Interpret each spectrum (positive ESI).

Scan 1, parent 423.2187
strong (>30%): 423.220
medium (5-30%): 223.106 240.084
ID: Best ion formula, uncertain: C18H32N4NaO6+. This scan alone may not settle the call. (p = 0.77). RT 271 s.
Assigned peaks: 423.220 precursor; 240.084 C9H15NNaO5+

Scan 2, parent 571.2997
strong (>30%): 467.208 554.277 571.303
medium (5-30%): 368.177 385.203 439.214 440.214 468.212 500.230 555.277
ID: Precursor loses NH3 to 554.277. Ranked ion formulas (unconfirmed): C31H43N2O8+, score 0.40; C26H48N2NaO8S+, score 0.29; C29H44N2NaO8+, score 0.12. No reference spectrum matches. RT 122 s.

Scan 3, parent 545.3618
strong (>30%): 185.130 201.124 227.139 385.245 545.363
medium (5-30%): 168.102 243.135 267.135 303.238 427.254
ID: Tentatively CC(=O)N(O)CCCCCNC(=O)CCC(=O)NCCCCCNC(=O)CCC(=O)N(O)CCCCCN or a related isomer (C25H48N6O7, [M+H]+). (p = 0.52). RT 225 s.
Assigned peaks: 545.363 precursor; 427.254 C20H35N4O6+; 303.238 C14H31N4O3+; 227.139 C11H19N2O3+; 201.124 C9H17N2O3+; 185.130 C9H17N2O2+; 168.102 C9H14NO2+
Candidates for C25H48N6O7 [M+H]+, with the chance of each: CC(=O)N(O)CCCCCNC(=O)CCC(=O)N(O)CCCCCNC(=O)CCC(=O)NCCCCCN: 15%; CC(=O)NCCCCCNC(=O)CCC(=O)N(O)CCCCCNC(=O)CCC(=O)N(O)CCCCCN: 8%; CC(=O)N(O)CCCCCNC(=O)CCC(=O)NCCCCCNC(=O)CCC(=O)N(O)CCCCCN: 5%; not listed: 72%

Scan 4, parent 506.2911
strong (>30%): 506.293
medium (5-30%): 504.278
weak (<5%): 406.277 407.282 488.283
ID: Best ion formula, uncertain: C26H45NNaO5S+. RT 271 s.

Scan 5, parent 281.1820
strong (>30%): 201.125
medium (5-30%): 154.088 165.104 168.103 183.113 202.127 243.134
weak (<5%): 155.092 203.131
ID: Ranked ion formulas (unconfirmed): C15H25N2O3+, score 0.20. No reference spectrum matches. RT 246 s.

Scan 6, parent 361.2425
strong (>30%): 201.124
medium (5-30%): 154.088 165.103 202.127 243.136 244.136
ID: [M+H]+ of C16H32N4O5, probably CC(=O)N(O)CCCCCNC(=O)CCC(=O)N(O)CCCCCN. (p = 0.73). RT 159 s.
Assigned peaks: 243.136 C11H19N2O4+; 201.124 C9H17N2O3+; 165.103 C9H13N2O+; 154.088 C8H12NO2+
Candidates for C16H32N4O5 [M+H]+, with the chance of each: CC(=O)N(O)CCCCCNC(=O)CCC(=O)N(O)CCCCCN: 73%; not listed: 27%

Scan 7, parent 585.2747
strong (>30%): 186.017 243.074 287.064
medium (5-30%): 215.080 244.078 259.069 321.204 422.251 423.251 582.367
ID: Tentatively CCCCCCCC1C(=O)OC(C)C(NC(=O)c2cccc(NC=O)c2O)C(=O)OC(C)C1OC(=O)CC(C)C or a related isomer (C29H42N2O9, [M+Na]+). (p = 0.53). RT 725 s.
Assigned peaks: 259.069 C11H12N2NaO4+
Candidates for C29H42N2O9 [M+Na]+, with the chance of each: CCCCCCCC1C(=O)OC(C)C(NC(=O)c2cccc(NC=O)c2O)C(=O)OC(C)C1OC(=O)CC(C)C: 6%; Antimycin A15, CCCCCCC1C(=O)OC(C)C(NC(=O)c2cccc(NC=O)c2O)C(=O)OC(C)C1OC(=O)CCC(C)C: 6%; CCCCCCC1C(=O)OC(C)C(NC(=O)c2cccc(NC=O)c2O)C(=O)OC(C)C1OC(=O)CCCCC: 4%; not listed: 84%

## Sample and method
Organism or sample type: Streptomyces
Instrument: Bruker maXis ESI Quadrupole TOF
This injection: extract: methanol, solid phase extraction; medium: YPM agar; material: agar culture extract
